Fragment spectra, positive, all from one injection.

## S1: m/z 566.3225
507.250 100 C25H41NaO7P+
146.982 60 C2H5NaO4P+
383.257 28
566.324 20 precursor
361.275 18 C23H37O3+
104.107 2
203.180 2
What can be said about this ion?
Probably LPC 20:4, C28H50NO7P, as [M+Na]+. (p = 0.89). RT 392 s.

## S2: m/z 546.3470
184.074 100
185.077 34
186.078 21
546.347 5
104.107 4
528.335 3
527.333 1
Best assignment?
Ion formula probably C28H51NO7P+. The selected precursor is its M+2 isotope peak. (p = 0.54). RT 392 s.

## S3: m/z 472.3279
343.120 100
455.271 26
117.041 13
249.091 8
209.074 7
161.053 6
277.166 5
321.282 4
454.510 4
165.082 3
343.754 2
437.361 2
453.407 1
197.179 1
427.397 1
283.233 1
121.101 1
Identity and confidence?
The ion is C25H46NO7+. A better scan would help confirm this. Much of the strong signal is not assigned to this ion. RT 395 s.

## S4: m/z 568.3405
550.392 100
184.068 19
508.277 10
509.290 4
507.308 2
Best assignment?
The ion is C30H51NO7P+. A better scan would help confirm this. Much of the strong signal is not assigned to this ion. RT 397 s.

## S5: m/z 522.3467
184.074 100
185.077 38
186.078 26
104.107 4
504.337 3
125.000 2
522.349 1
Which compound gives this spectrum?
Tentatively the lipid LPC 18:2 (C26H50NO7P, [M+H]+). The selected precursor is its M+2 isotope peak. (p = 0.58). RT 398 s.

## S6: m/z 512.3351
184.074 100 C5H15NO4P+
104.107 69 C5H14NO+
512.336 32 precursor
494.326 11 C24H49NO7P+
258.111 4 C8H21NO6P+
329.270 3
125.000 3
Annotation?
Tentatively the lipid LPC 16:0;O (C24H50NO8P, [M+H]+). (p = 0.97). RT 400 s.

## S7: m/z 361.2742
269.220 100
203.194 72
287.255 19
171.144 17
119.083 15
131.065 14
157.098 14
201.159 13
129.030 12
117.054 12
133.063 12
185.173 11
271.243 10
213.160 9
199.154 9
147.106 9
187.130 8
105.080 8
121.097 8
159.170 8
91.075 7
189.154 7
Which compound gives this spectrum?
Ion formula probably C23H37O3+. Much of the strong signal is not assigned to this ion. RT 405 s.

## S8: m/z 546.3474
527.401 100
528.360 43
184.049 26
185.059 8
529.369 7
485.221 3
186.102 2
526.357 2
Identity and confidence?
Ion formula probably C28H51NO7P+. The selected precursor is its M+2 isotope peak. RT 406 s.

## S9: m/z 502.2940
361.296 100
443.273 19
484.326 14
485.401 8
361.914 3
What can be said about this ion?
Ion formula probably C25H45NO7P+. RT 410 s.

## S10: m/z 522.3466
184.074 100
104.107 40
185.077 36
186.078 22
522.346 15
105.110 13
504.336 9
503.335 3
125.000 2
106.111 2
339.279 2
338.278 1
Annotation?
Probably LPC 18:2, C26H50NO7P, as [M+H]+. The selected precursor is its M+2 isotope peak. (p = 0.75). RT 410 s.

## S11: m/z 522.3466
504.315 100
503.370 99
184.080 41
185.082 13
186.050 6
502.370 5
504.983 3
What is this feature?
The ion is C26H51NO7P+. The selected precursor is its M+2 isotope peak. RT 410 s.

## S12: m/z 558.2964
104.107 100 C5H14NO+
499.223 41 C23H41KO7P+
558.291 18 precursor
319.195 9
502.263 5
443.187 5
133.086 5
283.264 5 C18H35O2+
201.113 4
455.186 3
539.448 2
162.957 1
184.074 1
Best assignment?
Tentatively the lipid LPC 18:2 (C26H50NO7P, [M+K]+). This ion alone may not settle the call. (p = 0.61). RT 418 s.

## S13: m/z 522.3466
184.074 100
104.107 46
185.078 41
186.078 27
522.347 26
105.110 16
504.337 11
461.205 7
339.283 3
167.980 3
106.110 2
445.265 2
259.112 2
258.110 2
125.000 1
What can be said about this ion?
Neutral losses: H2O to 504.337. Fragments with one fitting formula: 104.107 C5H14NO+. Commonly read as 104.107 (choline), though other structures fit. No confident formula. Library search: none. RT 420 s.

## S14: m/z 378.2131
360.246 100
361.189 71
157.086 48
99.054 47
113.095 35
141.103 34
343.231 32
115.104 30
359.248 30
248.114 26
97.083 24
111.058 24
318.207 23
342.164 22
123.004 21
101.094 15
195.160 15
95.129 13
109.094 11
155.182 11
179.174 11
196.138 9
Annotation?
Ion formula probably C17H32NO8+. A better scan would help confirm this. RT 422 s.

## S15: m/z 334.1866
215.128 100 C11H19O4+
97.065 82 C6H9O+
99.044 66 C5H7O2+
241.272 60
115.076 58 C6H11O2+
101.060 51 C5H9O2+
113.060 46 C6H9O2+
91.054 35 C7H7+
169.086 34 C9H13O3+
119.086 32 C9H11+
131.070 26 C6H11O3+
109.065 25 C7H9O+
137.097 21
123.080 20 C8H11O+
109.100 20
316.192 18
327.994 17
144.024 16
103.092 15
319.253 15
184.207 15 C12H26N+
Which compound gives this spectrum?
C15H28NO7+; most likely C15H24O7 as [M+NH4]+. No structure assigned. A better scan would help confirm this. (p = 0.75). RT 424 s.

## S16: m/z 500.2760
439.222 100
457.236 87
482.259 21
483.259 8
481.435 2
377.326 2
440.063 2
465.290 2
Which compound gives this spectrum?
The ion is C23H44NNaO7P+. A better scan would help confirm this. RT 427 s.

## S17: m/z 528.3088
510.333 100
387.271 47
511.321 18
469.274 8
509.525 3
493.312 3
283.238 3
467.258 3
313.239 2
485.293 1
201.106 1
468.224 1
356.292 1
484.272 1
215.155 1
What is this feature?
The ion is C27H47NO7P+. A better scan would help confirm this. Much of the strong signal is not assigned to this ion. RT 431 s.

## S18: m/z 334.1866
215.128 100 C11H19O4+
97.065 67 C6H9O+
101.060 60 C5H9O2+
99.044 51 C5H7O2+
115.075 47 C6H11O2+
169.087 42 C9H13O3+
123.080 29 C8H11O+
113.060 26 C6H9O2+
241.273 26
131.071 25 C6H11O3+
157.087 20 C8H13O3+
274.941 19
316.187 18
223.247 18
91.054 15 C7H7+
295.761 15
322.969 15
294.328 15
165.092 14 C10H13O2+
156.038 13
290.251 13
259.324 13
Annotation?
C15H28NO7+; most likely C15H24O7 as [M+NH4]+. No structure assigned. A better scan would help confirm this. (p = 0.75). RT 434 s.

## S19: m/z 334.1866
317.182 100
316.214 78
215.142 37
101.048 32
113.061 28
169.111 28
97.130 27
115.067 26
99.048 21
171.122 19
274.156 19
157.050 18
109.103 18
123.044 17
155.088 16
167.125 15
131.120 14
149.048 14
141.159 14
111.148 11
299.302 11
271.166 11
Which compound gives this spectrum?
The ion is C15H28NO7+. A better scan would help confirm this. RT 435 s.

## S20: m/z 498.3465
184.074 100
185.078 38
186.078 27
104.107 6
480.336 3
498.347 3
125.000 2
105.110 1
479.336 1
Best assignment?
Ion formula probably C24H51NO7P+. The selected precursor is its M+2 isotope peak. (p = 0.88). RT 436 s.

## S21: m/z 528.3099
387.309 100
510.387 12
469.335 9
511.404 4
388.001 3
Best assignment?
The ion is C27H47NO7P+. A better scan would help confirm this. RT 441 s.

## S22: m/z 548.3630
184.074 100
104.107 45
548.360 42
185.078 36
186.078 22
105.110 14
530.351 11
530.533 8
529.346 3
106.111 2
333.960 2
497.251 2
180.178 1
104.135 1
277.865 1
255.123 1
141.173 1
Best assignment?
Tentatively the lipid LPC 20:3 (C28H52NO7P, [M+H]+). The selected precursor is its M+2 isotope peak. (p = 0.63). RT 441 s.

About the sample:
Source: Homo sapiens
Acquired on: LTQ Velos ETD
Study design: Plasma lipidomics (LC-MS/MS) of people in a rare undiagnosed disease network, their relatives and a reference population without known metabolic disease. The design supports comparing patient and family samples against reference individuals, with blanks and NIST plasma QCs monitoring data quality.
This injection: clinical group: reference population, no known metabolic disease; material: blood plasma; method: LC-MS/MS lipidomics positive mode
Title: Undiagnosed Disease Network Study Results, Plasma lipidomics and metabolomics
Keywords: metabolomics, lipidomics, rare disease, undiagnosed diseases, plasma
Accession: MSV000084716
